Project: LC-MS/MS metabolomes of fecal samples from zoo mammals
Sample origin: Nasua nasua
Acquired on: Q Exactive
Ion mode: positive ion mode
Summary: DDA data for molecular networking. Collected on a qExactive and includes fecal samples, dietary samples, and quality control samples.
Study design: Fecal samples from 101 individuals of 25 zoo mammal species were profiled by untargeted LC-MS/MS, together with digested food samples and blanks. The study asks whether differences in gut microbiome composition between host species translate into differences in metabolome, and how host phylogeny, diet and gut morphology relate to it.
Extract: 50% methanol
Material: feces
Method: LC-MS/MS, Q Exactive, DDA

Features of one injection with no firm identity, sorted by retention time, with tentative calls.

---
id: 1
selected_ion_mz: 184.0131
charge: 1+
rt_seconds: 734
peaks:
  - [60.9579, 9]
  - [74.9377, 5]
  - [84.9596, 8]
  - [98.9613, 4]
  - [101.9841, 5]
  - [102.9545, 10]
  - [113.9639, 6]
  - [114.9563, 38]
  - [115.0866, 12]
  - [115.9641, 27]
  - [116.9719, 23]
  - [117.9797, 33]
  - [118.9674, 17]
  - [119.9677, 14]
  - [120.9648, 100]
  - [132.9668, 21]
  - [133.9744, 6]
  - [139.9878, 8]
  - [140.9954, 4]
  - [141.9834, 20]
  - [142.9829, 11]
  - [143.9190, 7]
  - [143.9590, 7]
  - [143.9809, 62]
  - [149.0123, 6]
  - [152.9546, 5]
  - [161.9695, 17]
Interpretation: Reads as inorganic or metal-containing ion.

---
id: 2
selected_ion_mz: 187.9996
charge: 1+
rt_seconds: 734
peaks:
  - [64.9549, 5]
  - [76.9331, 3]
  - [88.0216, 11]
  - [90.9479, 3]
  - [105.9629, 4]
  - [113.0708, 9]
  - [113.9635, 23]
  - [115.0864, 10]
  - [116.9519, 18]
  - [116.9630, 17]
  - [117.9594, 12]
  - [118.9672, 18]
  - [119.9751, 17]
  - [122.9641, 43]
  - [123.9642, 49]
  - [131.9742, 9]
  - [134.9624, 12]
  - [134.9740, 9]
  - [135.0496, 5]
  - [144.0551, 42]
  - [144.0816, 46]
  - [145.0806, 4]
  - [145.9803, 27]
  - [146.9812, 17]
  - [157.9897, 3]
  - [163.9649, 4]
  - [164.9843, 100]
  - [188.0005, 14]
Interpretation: Reads as inorganic or metal-containing ion.

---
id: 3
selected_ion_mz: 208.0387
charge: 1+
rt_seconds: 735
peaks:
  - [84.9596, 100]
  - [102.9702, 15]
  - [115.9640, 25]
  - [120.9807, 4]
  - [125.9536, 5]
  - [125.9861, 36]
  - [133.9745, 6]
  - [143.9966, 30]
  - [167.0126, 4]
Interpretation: Likely calcium adduct ion: CaC7H10N3O2+.
